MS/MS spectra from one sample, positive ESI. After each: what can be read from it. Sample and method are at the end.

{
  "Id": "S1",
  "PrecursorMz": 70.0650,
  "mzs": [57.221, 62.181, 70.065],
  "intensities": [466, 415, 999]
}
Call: Best ion formula, uncertain: C4H8N+. May be an in-source fragment. Observed at 19.5 min. CE 50.

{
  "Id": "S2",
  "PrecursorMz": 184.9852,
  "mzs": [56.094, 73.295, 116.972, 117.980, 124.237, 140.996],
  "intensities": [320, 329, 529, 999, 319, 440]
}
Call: Likely inorganic or metal-containing ion. This scan alone may not settle the call. Estimated probability 0.78. Observed at 19.5 min. CE 50.

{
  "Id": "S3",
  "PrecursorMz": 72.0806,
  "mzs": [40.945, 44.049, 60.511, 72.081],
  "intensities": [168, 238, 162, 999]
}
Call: Composition C4H10N+; not identified further. Observed at 19.6 min. CE 50.

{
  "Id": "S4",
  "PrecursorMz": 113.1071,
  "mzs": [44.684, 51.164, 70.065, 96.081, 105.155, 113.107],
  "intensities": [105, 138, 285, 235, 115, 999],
  "annotation": ["", "", "C4H8N+ (C2H5N lost)", "C6H10N+ (NH3 lost)", "", "C6H13N2+ precursor"]
}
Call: Composition C6H13N2+; not identified further. Estimated probability 1.00. Observed at 19.6 min. CE 50.
Structure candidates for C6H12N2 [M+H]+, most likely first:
- 2,4,5-trimethyl-2,3-dihydro-1H-imidazole, CC1=C(C)NC(C)N1: 6%
- 5,6-dimethyl-1,2,3,6-tetrahydropyrazine, CC1=NCCNC1C: 6%
- 1,2,3,6,7,8-hexahydro-1,4-diazocine, C1=NCCNCCC1: 6%
- 1-[(2R)-pyrrolidin-2-yl]ethanimine, CC(=N)C1CCCN1: 3%
- other: 79%

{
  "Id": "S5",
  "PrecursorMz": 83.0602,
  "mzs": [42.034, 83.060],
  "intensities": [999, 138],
  "annotation": ["C2H4N+ (C2H3N lost)", "C4H7N2+ precursor"]
}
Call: Composition C4H7N2+; not identified further. This scan alone may not settle the call. Estimated probability 0.98. Observed at 19.6 min. CE 50.

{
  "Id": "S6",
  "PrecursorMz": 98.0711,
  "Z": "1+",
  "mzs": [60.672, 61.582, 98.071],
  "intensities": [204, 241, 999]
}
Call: Composition C4H8N3+; not identified further. This scan alone may not settle the call. Observed at 19.6 min. CE 50.

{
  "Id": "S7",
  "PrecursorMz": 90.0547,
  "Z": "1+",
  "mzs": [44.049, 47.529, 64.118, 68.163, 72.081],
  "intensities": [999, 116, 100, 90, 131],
  "annotation": ["C2H6N+ (CH2O2 lost)", "", "", "", ""]
}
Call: [M+H]+ of C3H7NO2; best candidate, uncertain: Alanine, CC(N)C(=O)O. Class: Carboxylic acids and derivatives. Estimated probability 0.51. Observed at 19.6 min. CE 50.
Structure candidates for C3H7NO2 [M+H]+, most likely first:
- Alanine, CC(N)C(=O)O: 51%
- Sarcosine, CNCC(=O)O: 13%
- other: 36%

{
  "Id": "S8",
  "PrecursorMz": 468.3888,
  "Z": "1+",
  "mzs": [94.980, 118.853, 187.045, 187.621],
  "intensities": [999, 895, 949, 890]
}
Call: Best ion formula, uncertain: C24H54NO7+. This scan alone may not settle the call. Much of the strong signal is not assigned to this ion. Observed at 19.6 min. CE 50.

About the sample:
Acquired on: Thermo Orbitrap Exploris 240
Sample: run type: blank
Study: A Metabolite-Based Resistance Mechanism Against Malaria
